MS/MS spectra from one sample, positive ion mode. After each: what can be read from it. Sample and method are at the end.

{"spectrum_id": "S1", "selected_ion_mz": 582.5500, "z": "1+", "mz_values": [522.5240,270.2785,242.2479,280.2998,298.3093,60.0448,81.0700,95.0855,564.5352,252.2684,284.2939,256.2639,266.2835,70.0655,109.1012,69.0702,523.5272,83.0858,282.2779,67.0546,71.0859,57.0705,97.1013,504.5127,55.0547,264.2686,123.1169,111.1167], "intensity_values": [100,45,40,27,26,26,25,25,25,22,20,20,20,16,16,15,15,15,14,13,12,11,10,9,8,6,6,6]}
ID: Small ions: 123.1169 C9H15+, 111.1167 C8H15+, 109.1012 C8H13+, 97.1013 C7H13+, 95.0855 C7H11+, 83.0858 C6H11+, 81.0700 C6H9+, 71.0859 C5H11+, 70.0655 C4H8N+, 69.0702 C5H9+, 67.0546 C5H7+, 60.0448 C2H6NO+, 57.0705 C4H9+, 55.0547 C4H7+. Often a marker: 70.0655 (proline immonium); isomers are possible. Retention 6.3 min.

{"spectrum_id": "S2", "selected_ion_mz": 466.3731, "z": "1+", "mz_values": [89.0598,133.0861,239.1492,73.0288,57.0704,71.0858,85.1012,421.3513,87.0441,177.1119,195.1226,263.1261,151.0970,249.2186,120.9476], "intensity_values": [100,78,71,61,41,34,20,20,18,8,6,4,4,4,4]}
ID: Ion C24H52NO7+, likely [M+NH4]+ of C24H48O7; structure open. A better scan would help confirm this. Retention 6.5 min.
Fragment ions: 57.0704 C4H9+ | 71.0858 C5H11+ | 73.0288 C3H5O2+ | 85.1012 C6H13+ | 87.0441 C4H7O2+ | 195.1226 C8H19O5+ | 239.1492 C10H23O6+ | 421.3513 C23H49O6+ (CH3NO lost)
Structure candidates for C24H48O7 [M+NH4]+, most likely first: CCCCCCCCCCCCCC(=O)OCCOCCOCCOCCOCCO, p=0.05 | CCCCCCCCCCCCCOCCOCCOCCOCCOCCOC=O (in silico), p=0.05 | CCCCCCCCCCCCOCCOCCOCCOCCOCCOC(C)=O, p=0.03 | not listed, p=0.87

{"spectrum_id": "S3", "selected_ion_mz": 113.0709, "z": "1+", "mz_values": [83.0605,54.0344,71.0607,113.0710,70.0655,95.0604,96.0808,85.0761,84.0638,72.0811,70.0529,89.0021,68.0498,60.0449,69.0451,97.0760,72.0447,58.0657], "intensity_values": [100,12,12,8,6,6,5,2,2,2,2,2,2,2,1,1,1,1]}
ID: Ion C5H9N2O+, likely [M+H]+ of C5H8N2O; structure open. Retention 6.5 min.
Fragment ions: 54.0344 C3H4N+ (C2H5NO lost) | 70.0655 C4H8N+ (HNCO lost) | 71.0607 C3H7N2+ (C2H2O lost) | 83.0605 C4H7N2+ (CH2O lost) | 95.0604 C5H7N2+ (H2O lost) | 113.0710 precursor

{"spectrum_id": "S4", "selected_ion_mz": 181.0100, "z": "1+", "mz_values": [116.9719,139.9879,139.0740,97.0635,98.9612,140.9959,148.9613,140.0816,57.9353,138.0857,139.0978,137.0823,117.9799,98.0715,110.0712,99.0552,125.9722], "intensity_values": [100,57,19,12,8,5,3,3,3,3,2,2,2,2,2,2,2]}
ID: Likely inorganic or metal-containing ion. A better scan would help confirm this. Retention 6.5 min.

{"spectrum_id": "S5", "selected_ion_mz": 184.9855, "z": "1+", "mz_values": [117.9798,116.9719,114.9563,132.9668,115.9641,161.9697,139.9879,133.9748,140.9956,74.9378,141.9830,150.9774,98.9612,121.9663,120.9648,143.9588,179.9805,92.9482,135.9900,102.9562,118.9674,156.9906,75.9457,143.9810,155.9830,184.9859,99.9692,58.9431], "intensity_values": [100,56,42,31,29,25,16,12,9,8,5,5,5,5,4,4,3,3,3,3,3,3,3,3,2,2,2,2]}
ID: Likely inorganic or metal-containing ion. Retention 6.6 min.

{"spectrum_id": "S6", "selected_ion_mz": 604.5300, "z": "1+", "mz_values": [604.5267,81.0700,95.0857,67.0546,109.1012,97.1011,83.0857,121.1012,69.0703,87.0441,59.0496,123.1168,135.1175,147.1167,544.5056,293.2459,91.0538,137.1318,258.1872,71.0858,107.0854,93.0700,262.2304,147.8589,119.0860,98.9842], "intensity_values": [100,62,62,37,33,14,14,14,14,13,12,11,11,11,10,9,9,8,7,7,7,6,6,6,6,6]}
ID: Ion C38H70NO4+, likely [M+NH4]+ of C38H66O4; structure open. Retention 6.4 min.
Fragment ions: 59.0496 C3H7O+ | 67.0546 C5H7+ | 69.0703 C5H9+ | 71.0858 C5H11+ | 81.0700 C6H9+ | 83.0857 C6H11+ | 87.0441 C4H7O2+ | 91.0538 C7H7+ | 93.0700 C7H9+ | 95.0857 C7H11+ | 97.1011 C7H13+ | 107.0854 C8H11+ | 109.1012 C8H13+ | 119.0860 C9H11+ | 121.1012 C9H13+ | 123.1168 C9H15+ | 135.1175 C10H15+ | 137.1318 C10H17+ | 147.1167 C11H15+ | 262.2304 C18H30O+• | 604.5267 precursor

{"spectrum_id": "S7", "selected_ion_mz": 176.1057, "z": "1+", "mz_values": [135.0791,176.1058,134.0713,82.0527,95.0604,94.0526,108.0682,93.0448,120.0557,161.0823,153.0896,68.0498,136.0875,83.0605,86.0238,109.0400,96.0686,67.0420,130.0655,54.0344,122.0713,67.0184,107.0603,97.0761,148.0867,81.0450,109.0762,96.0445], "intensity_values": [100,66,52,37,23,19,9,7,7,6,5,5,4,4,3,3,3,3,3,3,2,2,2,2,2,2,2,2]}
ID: Small ions: 134.0713 C7H8N3+. Retention 6.4 min.

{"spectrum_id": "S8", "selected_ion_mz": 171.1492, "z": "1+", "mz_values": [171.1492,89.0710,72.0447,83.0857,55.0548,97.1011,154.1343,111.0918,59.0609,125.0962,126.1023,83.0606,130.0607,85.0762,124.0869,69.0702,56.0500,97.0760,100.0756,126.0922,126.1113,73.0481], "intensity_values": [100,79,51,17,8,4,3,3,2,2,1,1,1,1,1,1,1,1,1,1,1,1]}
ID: Ion C9H19N2O+, likely [M+H]+ of C9H18N2O; structure open. Retention 6.5 min.
Fragment ions: 55.0548 C4H7+ | 72.0447 C3H6NO+ (C6H13N lost) | 83.0857 C6H11+ (C3H8N2O lost) | 89.0710 C3H9N2O+ (C6H10 lost) | 97.1011 C7H13+ (C2H6N2O lost) | 171.1492 precursor
Structure candidates for C9H18N2O [M+H]+, most likely first: 3-Cyclohexyl-1,1-dimethylurea, CN(C)C(=O)NC1CCCCC1, p=0.28 | not listed, p=0.72

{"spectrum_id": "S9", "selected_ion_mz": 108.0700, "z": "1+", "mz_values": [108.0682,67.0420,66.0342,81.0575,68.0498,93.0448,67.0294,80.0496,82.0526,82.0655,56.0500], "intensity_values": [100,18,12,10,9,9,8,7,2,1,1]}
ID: Small ions: 93.0448 C5H5N2+, 80.0496 C5H6N+, 68.0498 C4H6N+, 67.0294 C3H3N2+, 66.0342 C4H4N+. Retention 6.6 min.

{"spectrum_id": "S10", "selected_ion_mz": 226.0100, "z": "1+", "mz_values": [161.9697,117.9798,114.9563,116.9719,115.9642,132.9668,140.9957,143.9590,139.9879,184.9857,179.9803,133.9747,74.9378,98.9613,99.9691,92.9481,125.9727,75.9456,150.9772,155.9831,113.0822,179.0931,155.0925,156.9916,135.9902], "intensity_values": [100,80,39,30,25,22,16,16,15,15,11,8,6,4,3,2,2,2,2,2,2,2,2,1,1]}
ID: Likely inorganic or metal-containing ion. Retention 6.3 min.

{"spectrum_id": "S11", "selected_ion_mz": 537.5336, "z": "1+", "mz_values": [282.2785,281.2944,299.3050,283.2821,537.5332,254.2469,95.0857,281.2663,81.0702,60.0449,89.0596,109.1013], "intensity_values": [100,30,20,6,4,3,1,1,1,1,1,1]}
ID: [M+H]+ of C34H68N2O2; a weak lead is N-[2-(hexadecanoylamino)ethyl]hexadecanamide, CCCCCCCCCCCCCCCC(=O)NCCNC(=O)CCCCCCCCCCCCCCC or something close to it. Likely class: Fatty Acyls. Retention 6.4 min.
Fragment ions: 281.2944 C18H37N2+ | 282.2785 C18H36NO+ | 299.3050 C18H39N2O+ | 537.5332 precursor
Structure candidates for C34H68N2O2 [M+H]+, most likely first: N-[2-(hexadecanoylamino)ethyl]hexadecanamide, CCCCCCCCCCCCCCCC(=O)NCCNC(=O)CCCCCCCCCCCCCCC, p=0.68 | not listed, p=0.32

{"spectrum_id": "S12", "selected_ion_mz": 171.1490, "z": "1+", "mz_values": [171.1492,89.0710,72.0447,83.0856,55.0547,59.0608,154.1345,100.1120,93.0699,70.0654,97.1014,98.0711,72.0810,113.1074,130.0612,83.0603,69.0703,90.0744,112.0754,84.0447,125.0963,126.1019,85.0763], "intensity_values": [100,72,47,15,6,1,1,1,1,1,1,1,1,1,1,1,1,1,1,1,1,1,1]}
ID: Ion C9H19N2O+, likely [M+H]+ of C9H18N2O; structure open. Retention 6.3 min.
Fragment ions: 55.0547 C4H7+ | 72.0447 C3H6NO+ (C6H13N lost) | 83.0856 C6H11+ (C3H8N2O lost) | 89.0710 C3H9N2O+ (C6H10 lost) | 171.1492 precursor
Structure candidates for C9H18N2O [M+H]+, most likely first: 3-Cyclohexyl-1,1-dimethylurea, CN(C)C(=O)NC1CCCCC1, p=0.28 | not listed, p=0.72

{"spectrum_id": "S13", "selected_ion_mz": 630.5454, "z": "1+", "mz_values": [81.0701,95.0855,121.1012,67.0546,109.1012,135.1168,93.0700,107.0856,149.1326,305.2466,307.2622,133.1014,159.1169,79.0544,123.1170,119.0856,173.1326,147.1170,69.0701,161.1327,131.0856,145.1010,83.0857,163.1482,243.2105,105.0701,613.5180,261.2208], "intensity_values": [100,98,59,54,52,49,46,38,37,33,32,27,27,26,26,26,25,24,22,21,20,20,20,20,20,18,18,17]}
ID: Tentative composition C40H72NO4+. Retention 6.4 min.
Fragment ions: 67.0546 C5H7+ | 69.0701 C5H9+ | 79.0544 C6H7+ | 81.0701 C6H9+ | 83.0857 C6H11+ | 93.0700 C7H9+ | 95.0855 C7H11+ | 105.0701 C8H9+ | 107.0856 C8H11+ | 109.1012 C8H13+ | 119.0856 C9H11+ | 121.1012 C9H13+ | 123.1170 C9H15+ | 131.0856 C10H11+ | 133.1014 C10H13+ | 135.1168 C10H15+ | 145.1010 C11H13+ | 147.1170 C11H15+ | 149.1326 C11H17+ | 159.1169 C12H15+ | 161.1327 C12H17+ | 163.1482 C12H19+ | 173.1326 C13H17+ | 243.2105 C18H27+ | 261.2208 C18H29O+ | 305.2466 C20H33O2+ | 307.2622 C20H35O2+ | 613.5180 C40H69O4+ (NH3 lost)

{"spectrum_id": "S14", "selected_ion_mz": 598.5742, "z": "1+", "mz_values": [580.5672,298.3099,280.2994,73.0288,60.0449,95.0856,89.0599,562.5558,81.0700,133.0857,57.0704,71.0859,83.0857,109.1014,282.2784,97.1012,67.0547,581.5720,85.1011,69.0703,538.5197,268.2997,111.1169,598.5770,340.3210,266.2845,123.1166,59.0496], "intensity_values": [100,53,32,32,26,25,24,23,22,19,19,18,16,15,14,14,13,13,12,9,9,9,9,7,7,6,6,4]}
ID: Ion C37H76NO4+, likely [M+H]+ of C37H75NO4; structure open. Likely class: Sphingolipids. Retention 6.5 min.
Fragment ions: 57.0704 C4H9+ | 60.0449 C2H6NO+ | 67.0547 C5H7+ | 69.0703 C5H9+ | 71.0859 C5H11+ | 73.0288 C3H5O2+ | 81.0700 C6H9+ | 83.0857 C6H11+ | 85.1011 C6H13+ | 95.0856 C7H11+ | 97.1012 C7H13+ | 109.1014 C8H13+ | 111.1169 C8H15+ | 123.1166 C9H15+ | 266.2845 C18H36N+ | 268.2997 C18H38N+ | 280.2994 C19H38N+ | 282.2784 C18H36NO+ | 298.3099 C19H40NO+ | 340.3210 C21H42NO2+ | 538.5197 C34H68NO3+ (C3H8O lost) | 562.5558 C37H72NO2+ (2 H2O lost) | 580.5672 C37H74NO3+ (H2O lost) | 598.5770 precursor

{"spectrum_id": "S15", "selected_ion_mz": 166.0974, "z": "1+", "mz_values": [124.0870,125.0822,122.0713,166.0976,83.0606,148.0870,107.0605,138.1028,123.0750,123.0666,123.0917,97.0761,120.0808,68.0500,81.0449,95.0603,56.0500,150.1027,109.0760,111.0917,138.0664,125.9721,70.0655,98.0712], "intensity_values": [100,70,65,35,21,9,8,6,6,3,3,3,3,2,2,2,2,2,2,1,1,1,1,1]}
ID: Ion C8H12N3O+, likely [M+H]+ of C8H11N3O; structure open. Retention 6.3 min.
Fragment ions: 83.0606 C4H7N2+ (C4H5NO lost) | 107.0605 C6H7N2+ (C2H5NO lost) | 122.0713 C6H8N3+ (C2H4O lost) | 124.0870 C6H10N3+ (C2H2O lost) | 138.1028 C7H12N3+ (CO lost) | 148.0870 C8H10N3+ (H2O lost) | 166.0976 precursor
Structure candidates for C8H11N3O [M+H]+, most likely first: N-[(2-methylpyrimidin-4-yl)methyl]acetamide, CC(=O)NCc1ccnc(C)n1, p=0.05 | CC(=O)Cc1cnc(C)nc1N (in silico), p=0.05 | Cc1ncc(CCC=O)c(N)n1 (in silico), p=0.03 | not listed, p=0.87

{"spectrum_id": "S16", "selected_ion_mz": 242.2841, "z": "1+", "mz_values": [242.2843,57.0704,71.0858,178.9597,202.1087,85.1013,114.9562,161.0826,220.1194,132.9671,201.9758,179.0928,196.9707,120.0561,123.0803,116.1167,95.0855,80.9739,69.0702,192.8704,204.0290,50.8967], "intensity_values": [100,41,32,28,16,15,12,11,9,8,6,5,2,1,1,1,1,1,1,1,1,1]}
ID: The ion is C16H36N+. May be an in-source fragment. Retention 6.5 min.

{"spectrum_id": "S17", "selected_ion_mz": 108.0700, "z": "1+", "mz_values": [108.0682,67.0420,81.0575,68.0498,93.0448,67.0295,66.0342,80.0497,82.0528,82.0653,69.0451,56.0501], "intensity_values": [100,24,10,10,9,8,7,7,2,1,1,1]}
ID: Small ions: 93.0448 C5H5N2+, 80.0497 C5H6N+, 68.0498 C4H6N+, 67.0295 C3H3N2+, 66.0342 C4H4N+. Retention 6.2 min.

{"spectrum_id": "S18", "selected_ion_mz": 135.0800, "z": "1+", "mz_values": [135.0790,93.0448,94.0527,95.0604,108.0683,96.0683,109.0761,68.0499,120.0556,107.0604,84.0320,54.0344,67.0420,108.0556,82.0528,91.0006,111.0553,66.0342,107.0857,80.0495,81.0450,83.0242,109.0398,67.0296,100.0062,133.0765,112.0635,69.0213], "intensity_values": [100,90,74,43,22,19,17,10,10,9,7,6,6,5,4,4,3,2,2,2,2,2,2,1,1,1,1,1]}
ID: Precursor loses HCN to 108.0683. Small ions: 120.0556 C6H6N3+, 108.0556 C5H6N3+, 107.0604 C6H7N2+, 95.0604 C5H7N2+, 93.0448 C5H5N2+, 68.0499 C4H6N+. Retention 6.4 min.

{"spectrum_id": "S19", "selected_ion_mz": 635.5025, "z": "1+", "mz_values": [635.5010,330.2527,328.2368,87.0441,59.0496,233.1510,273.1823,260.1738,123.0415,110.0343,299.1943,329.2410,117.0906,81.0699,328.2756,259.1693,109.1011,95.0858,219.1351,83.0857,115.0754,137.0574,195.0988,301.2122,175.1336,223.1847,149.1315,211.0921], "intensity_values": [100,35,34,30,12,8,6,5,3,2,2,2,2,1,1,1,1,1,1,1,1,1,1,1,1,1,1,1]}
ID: Tentative composition C40H68NaO4+. Retention 6.6 min.
Fragment ions: 59.0496 C3H7O+ | 81.0699 C6H9+ | 87.0441 C4H7O2+ | 117.0906 C6H13O2+ | 123.0415 C5H8NaO2+ | 233.1510 C13H22NaO2+ | 273.1823 C16H26NaO2+ | 328.2368 C20H33NaO2+• | 635.5010 precursor

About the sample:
Species: Homo sapiens
MS platform: Q Exactive
Preparation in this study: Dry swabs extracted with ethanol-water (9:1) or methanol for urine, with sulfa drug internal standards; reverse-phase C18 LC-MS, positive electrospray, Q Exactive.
Clinical group: healthy
Method: C18 positive ESI, Q Exactive
Material: feces
Extract: ethanol-water (9:1)
Dataset: Amerindians UrbanizationGradient
Repository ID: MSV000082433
